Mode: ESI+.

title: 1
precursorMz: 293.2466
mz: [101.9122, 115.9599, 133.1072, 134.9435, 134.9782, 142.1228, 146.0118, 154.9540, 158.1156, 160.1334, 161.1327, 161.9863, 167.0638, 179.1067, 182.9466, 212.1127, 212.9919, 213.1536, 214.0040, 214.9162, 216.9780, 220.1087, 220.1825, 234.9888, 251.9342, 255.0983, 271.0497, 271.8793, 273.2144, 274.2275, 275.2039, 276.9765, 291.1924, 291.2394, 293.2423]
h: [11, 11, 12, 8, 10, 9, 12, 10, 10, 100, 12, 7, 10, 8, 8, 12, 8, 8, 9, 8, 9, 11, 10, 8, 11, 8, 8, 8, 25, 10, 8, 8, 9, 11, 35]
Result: Tentatively Edetol, CC(O)CN(CCN(CC(C)O)CC(C)O)CC(C)O (C14H32N2O4, [M+H]+). Observed at 2.2 min.

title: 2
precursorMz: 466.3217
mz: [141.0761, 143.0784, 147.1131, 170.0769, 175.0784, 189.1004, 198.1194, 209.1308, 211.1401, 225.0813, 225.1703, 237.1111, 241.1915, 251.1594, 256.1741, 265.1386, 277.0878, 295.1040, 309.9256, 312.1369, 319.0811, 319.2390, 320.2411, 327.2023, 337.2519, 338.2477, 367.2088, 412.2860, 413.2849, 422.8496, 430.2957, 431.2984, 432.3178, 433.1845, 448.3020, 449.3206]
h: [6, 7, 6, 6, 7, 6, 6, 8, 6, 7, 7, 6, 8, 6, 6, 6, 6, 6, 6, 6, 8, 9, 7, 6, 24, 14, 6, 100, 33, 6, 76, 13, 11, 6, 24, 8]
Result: Ion formula probably C26H44NO6+. A better scan would help confirm this. (p = 0.85). Observed at 2.9 min.
Annotated peaks: 209.1308: C16H17+; 237.1111: C13H17O4+; 319.2390: C24H31+; 320.2411: C16H34NO5+; 337.2519: C24H33O+; 338.2477: C23H32NO+; 367.2088: C20H31O6+ (loss of C6H13N); 412.2860: C26H38NO3+ (loss of 3 H2O); 413.2849: C23H41O6+ (loss of C3H3N); 430.2957: C26H40NO4+ (loss of 2 H2O); 448.3020: C26H42NO5+ (loss of H2O)

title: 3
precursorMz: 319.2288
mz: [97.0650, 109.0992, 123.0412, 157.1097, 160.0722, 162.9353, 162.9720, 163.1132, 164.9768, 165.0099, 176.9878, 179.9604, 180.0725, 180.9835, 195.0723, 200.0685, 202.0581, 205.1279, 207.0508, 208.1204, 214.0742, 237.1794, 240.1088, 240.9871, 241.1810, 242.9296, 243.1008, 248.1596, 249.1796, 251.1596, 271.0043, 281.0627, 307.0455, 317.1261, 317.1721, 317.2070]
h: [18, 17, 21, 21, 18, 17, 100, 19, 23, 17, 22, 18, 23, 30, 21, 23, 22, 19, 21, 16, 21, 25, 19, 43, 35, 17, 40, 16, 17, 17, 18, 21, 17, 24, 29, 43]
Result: Ion formula probably C20H31O3+. A better scan would help confirm this. Observed at 4.2 min.

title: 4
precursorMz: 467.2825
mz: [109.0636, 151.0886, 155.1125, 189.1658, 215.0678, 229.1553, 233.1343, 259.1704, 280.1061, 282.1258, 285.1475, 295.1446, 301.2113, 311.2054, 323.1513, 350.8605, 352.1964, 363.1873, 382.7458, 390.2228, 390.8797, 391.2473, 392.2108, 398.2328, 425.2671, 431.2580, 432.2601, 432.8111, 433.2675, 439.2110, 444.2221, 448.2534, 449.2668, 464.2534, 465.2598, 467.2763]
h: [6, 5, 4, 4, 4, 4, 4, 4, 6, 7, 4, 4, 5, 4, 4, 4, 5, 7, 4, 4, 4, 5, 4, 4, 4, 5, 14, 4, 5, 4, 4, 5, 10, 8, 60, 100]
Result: Ion formula probably C22H44O8P+. A better scan would help confirm this. Observed at 6.0 min.

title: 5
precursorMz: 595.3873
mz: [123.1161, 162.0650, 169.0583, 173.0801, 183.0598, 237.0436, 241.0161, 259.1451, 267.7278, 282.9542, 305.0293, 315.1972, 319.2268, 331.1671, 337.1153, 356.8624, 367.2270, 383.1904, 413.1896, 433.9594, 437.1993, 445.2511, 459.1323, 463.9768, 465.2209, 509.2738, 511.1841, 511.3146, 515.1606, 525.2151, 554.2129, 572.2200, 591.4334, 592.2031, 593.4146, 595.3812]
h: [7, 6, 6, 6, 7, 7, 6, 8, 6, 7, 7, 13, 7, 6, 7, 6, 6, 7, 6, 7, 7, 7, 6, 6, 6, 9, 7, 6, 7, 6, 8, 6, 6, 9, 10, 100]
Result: Ion formula probably C31H56NaO9+. Another ion of the same compound would help confirm this. Observed at 6.3 min.

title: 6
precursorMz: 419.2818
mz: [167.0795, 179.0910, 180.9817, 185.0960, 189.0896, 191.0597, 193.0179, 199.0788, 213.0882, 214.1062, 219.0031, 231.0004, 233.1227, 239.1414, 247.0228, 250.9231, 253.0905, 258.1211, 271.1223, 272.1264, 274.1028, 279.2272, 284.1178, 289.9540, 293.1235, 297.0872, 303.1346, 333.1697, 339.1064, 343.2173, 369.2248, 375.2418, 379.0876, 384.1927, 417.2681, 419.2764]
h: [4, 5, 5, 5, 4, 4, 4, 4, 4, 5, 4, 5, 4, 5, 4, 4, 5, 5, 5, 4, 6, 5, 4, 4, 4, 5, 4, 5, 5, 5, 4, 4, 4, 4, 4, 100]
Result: Ion formula probably C23H40NaO5+. Another ion of the same compound would help confirm this. Observed at 6.5 min.

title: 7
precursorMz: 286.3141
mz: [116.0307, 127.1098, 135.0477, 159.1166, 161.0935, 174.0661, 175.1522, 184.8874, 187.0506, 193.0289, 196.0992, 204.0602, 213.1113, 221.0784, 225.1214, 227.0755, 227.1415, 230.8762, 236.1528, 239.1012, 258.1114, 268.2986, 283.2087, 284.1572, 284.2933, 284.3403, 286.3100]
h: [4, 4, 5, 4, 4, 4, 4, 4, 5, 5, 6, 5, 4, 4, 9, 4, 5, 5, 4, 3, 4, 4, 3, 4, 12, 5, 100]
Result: Ion formula probably C18H40NO+. A better scan would help confirm this. Observed at 6.6 min.

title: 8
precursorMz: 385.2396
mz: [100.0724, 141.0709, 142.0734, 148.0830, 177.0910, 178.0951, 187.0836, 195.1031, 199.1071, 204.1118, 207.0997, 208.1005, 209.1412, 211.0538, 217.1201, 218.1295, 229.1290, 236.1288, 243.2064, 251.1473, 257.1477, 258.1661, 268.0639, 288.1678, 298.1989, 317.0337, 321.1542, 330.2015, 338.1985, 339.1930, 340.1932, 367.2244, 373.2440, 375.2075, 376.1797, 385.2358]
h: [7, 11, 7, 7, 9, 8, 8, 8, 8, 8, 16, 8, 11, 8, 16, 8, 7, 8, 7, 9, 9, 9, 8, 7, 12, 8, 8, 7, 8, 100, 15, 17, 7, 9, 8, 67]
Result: Ion formula probably C22H34NaO4+. A better scan would help confirm this. (p = 0.53). Observed at 7.3 min.
Annotated peaks: 141.0709: C11H9+; 177.0910: C11H13O2+; 195.1031: C11H15O3+; 199.1071: C12H16NaO+; 339.1930: C20H28NaO3+ (loss of C2H6O); 367.2244: C22H32NaO3+ (loss of H2O); 385.2358: C22H34NaO4+ precursor

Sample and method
Species: Cyanobacteria
Acquired on: maXis
Preparation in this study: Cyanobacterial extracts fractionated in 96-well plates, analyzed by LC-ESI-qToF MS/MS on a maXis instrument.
Method: LC-ESI-qToF MS/MS, maXis
Project: Cyanobacteria
Accession: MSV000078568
